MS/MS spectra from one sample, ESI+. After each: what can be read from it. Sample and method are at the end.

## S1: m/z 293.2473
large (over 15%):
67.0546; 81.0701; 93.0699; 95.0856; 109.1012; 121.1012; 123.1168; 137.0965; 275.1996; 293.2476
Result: Tentatively the lipid FA 18:3 methyl ester (C19H32O2, [M+H]+). (p = 0.58). It comes off at 425 s.
Peaks: m/z 293.2476 C19H33O2+ (precursor); m/z 137.0965 C9H13O+; m/z 123.1168 C9H15+; m/z 121.1012 C9H13+; m/z 109.1012 C8H13+; m/z 95.0856 C7H11+; m/z 93.0699 C7H9+; m/z 81.0701 C6H9+; m/z 67.0546 C5H7+

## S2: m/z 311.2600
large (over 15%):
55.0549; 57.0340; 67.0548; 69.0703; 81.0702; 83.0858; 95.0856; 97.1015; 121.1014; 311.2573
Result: Tentative composition C19H35O3+. (p = 0.80). It comes off at 424 s.
Peaks: m/z 311.2573 C19H35O3+ (precursor); m/z 121.1014 C9H13+; m/z 97.1015 C7H13+; m/z 95.0856 C7H11+; m/z 83.0858 C6H11+; m/z 81.0702 C6H9+; m/z 69.0703 C5H9+; m/z 67.0548 C5H7+; m/z 57.0340 C3H5O+; m/z 55.0549 C4H7+

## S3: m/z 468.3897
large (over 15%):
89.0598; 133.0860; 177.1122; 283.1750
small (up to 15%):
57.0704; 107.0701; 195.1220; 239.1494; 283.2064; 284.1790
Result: Ion C24H54NO7+, likely [M+NH4]+ of C24H50O7; structure open. Likely class: Organooxygen compounds. (p = 0.84). It comes off at 420 s.
Peaks: m/z 283.1750 C12H27O7+; m/z 195.1220 C8H19O5+
Candidates for C24H50O7 [M+NH4]+, with the chance of each: Hexaethylene glycol monododecyl ether, CCCCCCCCCCCCOCCOCCOCCOCCOCCOCCO, p=0.38; CCCCCCCCCCC(C)OCCOCCOCCOCCOCCOCCO (in silico), p=0.05; none of these, p=0.57

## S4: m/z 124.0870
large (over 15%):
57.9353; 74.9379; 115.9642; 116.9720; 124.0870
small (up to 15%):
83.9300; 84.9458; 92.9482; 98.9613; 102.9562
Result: Reads as inorganic or metal-containing ion. (p = 0.80). It comes off at 427 s.

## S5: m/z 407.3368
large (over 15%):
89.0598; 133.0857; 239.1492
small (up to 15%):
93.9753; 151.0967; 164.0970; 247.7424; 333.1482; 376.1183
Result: [M+H]+ of C22H46O6; probably Laureth-5, CCCCCCCCCCCCOCCOCCOCCOCCOCCO or a near isomer. Likely class: Organooxygen compounds. (p = 0.74). It comes off at 421 s.
Peaks: m/z 239.1492 C10H23O6+
Candidates for C22H46O6 [M+H]+, with the chance of each: Laureth-5, CCCCCCCCCCCCOCCOCCOCCOCCOCCO, p=0.74; none of these, p=0.26

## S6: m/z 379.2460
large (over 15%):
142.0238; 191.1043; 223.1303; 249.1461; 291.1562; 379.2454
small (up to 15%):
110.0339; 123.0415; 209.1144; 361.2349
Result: Composition C20H36NaO5+; not identified further. A better scan would help confirm this. (p = 0.91). It comes off at 426 s.
Peaks: m/z 379.2454 C20H36NaO5+ (precursor); m/z 361.2349 C20H34NaO4+; m/z 291.1562 C15H24NaO4+; m/z 249.1461 C13H22NaO3+; m/z 223.1303 C11H20NaO3+; m/z 209.1144 C10H18NaO3+; m/z 191.1043 C10H16NaO2+; m/z 123.0415 C5H8NaO2+
Candidates for C20H36O5 [M+Na]+, with the chance of each: PGF1alpha (LMFA03010137), CCCCCC(O)C=CC1C(O)CC(O)C1CCCCCCC(=O)O, p=0.10; none of these, p=0.90

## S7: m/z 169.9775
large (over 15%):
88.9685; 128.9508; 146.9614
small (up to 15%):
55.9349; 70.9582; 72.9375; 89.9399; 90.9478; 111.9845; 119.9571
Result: Reads as inorganic or metal-containing ion. (p = 0.80). It comes off at 426 s.

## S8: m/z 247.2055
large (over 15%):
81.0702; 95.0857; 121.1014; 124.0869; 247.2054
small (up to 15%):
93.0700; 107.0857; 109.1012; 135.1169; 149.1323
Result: Composition C17H27O+; not identified further. (p = 1.00). It comes off at 421 s.
Peaks: m/z 247.2054 C17H27O+ (precursor); m/z 149.1323 C11H17+; m/z 135.1169 C10H15+; m/z 121.1014 C9H13+; m/z 109.1012 C8H13+; m/z 107.0857 C8H11+; m/z 95.0857 C7H11+; m/z 93.0700 C7H9+; m/z 81.0702 C6H9+

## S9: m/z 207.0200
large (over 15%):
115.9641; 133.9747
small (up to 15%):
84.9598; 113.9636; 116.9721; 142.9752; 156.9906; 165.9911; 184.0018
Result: Reads as inorganic or metal-containing ion. A better scan would help confirm this. (p = 0.78). It comes off at 423 s.

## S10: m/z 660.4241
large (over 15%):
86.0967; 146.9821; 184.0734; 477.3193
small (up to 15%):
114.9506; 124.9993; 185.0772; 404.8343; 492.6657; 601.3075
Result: Tentatively the lipid PC 26:3;O (C34H62NO9P, [M+H]+). Another ion of the same compound would help confirm this. (p = 0.76). It comes off at 422 s.
Peaks: m/z 184.0734 C5H15NO4P+; m/z 124.9993 C2H6O4P+; m/z 86.0967 C5H12N+

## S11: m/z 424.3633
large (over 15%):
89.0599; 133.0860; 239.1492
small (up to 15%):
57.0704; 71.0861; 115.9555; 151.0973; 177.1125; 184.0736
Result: [M+NH4]+ of C22H46O6; probably Laureth-5, CCCCCCCCCCCCOCCOCCOCCOCCOCCO or a near isomer. Likely class: Organooxygen compounds. (p = 0.78). It comes off at 422 s.
Peaks: m/z 239.1492 C10H23O6+
Candidates for C22H46O6 [M+NH4]+, with the chance of each: Laureth-5, CCCCCCCCCCCCOCCOCCOCCOCCOCCO, p=0.49; CCCCCCCCCCC(C)OCCOCCOCCOCCOCCO, p=0.17; CCCCCCCCCC(CC)OCCOCCOCCOCCOCCO, p=0.09; CCCCCCCC(CCCC)OCCOCCOCCOCCOCCO, p=0.04; none of these, p=0.21

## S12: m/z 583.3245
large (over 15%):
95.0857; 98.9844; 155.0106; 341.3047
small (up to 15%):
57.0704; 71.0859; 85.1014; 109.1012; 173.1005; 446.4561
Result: Probably LPI 18:0, C27H53O12P, as [M+H-H2O]+. (p = 0.80). It comes off at 427 s.
Peaks: m/z 341.3047 C21H41O3+; m/z 155.0106 C3H8O5P+; m/z 109.1012 C8H13+; m/z 98.9844 H4O4P+; m/z 95.0857 C7H11+; m/z 85.1014 C6H13+; m/z 71.0859 C5H11+; m/z 57.0704 C4H9+

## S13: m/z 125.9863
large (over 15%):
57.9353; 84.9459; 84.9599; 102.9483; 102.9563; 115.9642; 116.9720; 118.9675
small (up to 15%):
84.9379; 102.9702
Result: Reads as inorganic or metal-containing ion. (p = 0.80). It comes off at 424 s.

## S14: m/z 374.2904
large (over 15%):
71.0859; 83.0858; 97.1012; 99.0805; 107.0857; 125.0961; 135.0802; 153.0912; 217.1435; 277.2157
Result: Ion C20H40NO5+, likely [M+NH4]+ of C20H36O5; structure open. (p = 0.71). It comes off at 422 s.
Peaks: m/z 277.2157 C18H29O2+; m/z 217.1435 C11H21O4+; m/z 153.0912 C9H13O2+; m/z 135.0802 C9H11O+; m/z 125.0961 C8H13O+; m/z 107.0857 C8H11+; m/z 99.0805 C6H11O+; m/z 97.1012 C7H13+; m/z 83.0858 C6H11+; m/z 71.0859 C5H11+

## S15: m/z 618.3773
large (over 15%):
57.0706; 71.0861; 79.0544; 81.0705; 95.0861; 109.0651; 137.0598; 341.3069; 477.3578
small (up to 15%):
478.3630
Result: Ion C31H57NO9P+, likely [M+H]+ of C31H56NO9P; structure open. Likely class: Glycerophospholipids. (p = 0.81). It comes off at 427 s.
Peaks: m/z 477.3578 C29H49O5+; m/z 341.3069 C24H39N+•; m/z 137.0598 C8H9O2+; m/z 109.0651 C7H9O+; m/z 95.0861 C7H11+; m/z 81.0705 C6H9+; m/z 79.0544 C6H7+; m/z 71.0861 C5H11+; m/z 57.0706 C4H9+

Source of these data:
Species: Mus musculus
Instrument: Q Exactive
Run details: material: adrenal gland; extract: methanol-water (1:1); sex: female; method: C18 reverse phase, positive ESI, Q Exactive
Data set: ABX 3D Mouse Plates 17-21
